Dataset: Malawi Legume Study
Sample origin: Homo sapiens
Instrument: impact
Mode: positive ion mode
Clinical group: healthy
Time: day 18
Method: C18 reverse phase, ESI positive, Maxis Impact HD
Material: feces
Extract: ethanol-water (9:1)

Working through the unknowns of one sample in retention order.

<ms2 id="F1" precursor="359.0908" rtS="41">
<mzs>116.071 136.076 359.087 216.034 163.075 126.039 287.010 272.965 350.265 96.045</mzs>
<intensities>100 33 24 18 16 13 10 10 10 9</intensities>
<assignment>"C5H10NO2+" "C8H10NO+" "precursor" "C8H10NO4S+" "C10H11O2+" "C2H8NO5+" "" "" "" "C5H6NO+"</assignment>
</ms2>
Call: C14H19N2O7S+; most likely C14H18N2O7S as [M+H]+. No structure assigned. Likely class: Carboxylic acids and derivatives. Estimated probability 0.79.
Chance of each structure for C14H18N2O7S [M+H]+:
  NC(Cc1ccc(OS(=O)(=O)O)cc1)C(=O)N1CCCC1C(=O)O (in silico): 20%
  not listed: 80%

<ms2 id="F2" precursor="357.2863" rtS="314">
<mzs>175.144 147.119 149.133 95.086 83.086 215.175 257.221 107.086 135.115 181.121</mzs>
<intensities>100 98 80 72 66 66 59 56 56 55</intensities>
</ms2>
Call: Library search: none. Formula: undetermined. Fragments with one fitting formula: 149.133 C11H17+, 107.086 C8H11+, 95.086 C7H11+, 83.086 C6H11+.

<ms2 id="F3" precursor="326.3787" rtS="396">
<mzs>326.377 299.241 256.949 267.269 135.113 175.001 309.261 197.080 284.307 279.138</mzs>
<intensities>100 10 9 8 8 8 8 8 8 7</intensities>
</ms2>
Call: Ion formula probably C22H48N+.

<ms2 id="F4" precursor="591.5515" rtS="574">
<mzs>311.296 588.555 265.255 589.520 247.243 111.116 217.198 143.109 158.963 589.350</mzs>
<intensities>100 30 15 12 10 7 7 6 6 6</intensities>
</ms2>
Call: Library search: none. Formula: undetermined. Fragments with one fitting formula: 111.116 C8H15+.
